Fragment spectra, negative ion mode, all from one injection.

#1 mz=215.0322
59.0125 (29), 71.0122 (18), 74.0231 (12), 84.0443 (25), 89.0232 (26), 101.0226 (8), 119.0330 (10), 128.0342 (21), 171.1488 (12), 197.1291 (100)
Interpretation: Small ions: 89.0232 C3H5O3-, 74.0231 C2H4NO2-, 71.0122 C3H3O2-, 59.0125 C2H3O2-. Often a marker: 89.0232 (lactate); isomers are possible. Formula: undetermined. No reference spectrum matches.

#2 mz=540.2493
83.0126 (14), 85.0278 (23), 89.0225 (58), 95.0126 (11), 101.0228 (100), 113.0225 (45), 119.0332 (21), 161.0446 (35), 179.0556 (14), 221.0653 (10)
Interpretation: Small ions: 89.0225 C3H5O3-. Often a marker: 89.0225 (lactate); isomers are possible. Candidate ion formulas, none certain: C23H42NO11S-, score 0.10; C19H42NO16-, score 0.08. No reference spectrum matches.

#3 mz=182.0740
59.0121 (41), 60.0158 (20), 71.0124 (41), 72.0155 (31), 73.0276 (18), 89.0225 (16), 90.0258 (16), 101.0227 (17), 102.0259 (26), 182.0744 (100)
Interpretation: Likely Mannitol, OCC(O)C(O)C(O)C(O)CO or a close isomer (C6H14O6, [M-H]-). What was isolated is the M+1 isotope of that ion.

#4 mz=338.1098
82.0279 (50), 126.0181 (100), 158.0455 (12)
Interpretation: Losses from the precursor: C6H12O6 to 158.0455. Candidate ion formulas, none certain: C12H20NO10-, score 0.62. If right, neutral C12H21NO10, [M-H]-. Assuming C12H20NO10-: main product ions: 158.0455 C6H8NO4-, 126.0181 C5H4NO3-, 82.0279 C4H4NO-. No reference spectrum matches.

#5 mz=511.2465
71.0124 (100) = C3H3O2-, 73.0277 (40) = C3H5O2-, 83.0118 (15) = C4H3O2-, 85.0277 (64) = C4H5O2-, 89.0224 (25) = C3H5O3-, 99.0071 (15) = C4H3O3-, 101.0228 (96) = C4H5O3-, 113.0235 (37) = C5H5O3-, 161.0444 (31) = C6H9O5-, 221.0648 (12) = C8H13O7-
Interpretation: Tentative composition C27H40ClO7-.

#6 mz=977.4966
71.0122 (29) = C3H3O2-, 73.0280 (10) = C3H5O2-, 83.0124 (4) = C4H3O2-, 85.0282 (16) = C4H5O2-, 89.0230 (6) = C3H5O3-, 101.0234 (19) = C4H5O3-, 113.0231 (9) = C5H5O3-, 161.0438 (6) = C6H9O5-, 931.4802 (100) = C46H75O19- loss of CH2O2, 932.5035 (8)
Interpretation: Tentative composition C47H77O21-.

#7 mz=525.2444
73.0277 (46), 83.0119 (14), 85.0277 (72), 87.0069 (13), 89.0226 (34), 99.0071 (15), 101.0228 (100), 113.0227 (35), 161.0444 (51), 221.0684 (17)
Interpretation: Small ions: 89.0226 C3H5O3-, 87.0069 C3H3O3-, 73.0277 C3H5O2-. Often a marker: 89.0226 (lactate); isomers are possible. Candidate ion formulas, none certain: C25H37N2O10-, score 0.45; C29H37N2O5S-, score 0.09. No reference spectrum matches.

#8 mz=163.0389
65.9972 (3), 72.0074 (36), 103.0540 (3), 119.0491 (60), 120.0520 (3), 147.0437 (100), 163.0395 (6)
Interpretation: Ion formula C9H7O3-; adduct and structure open.
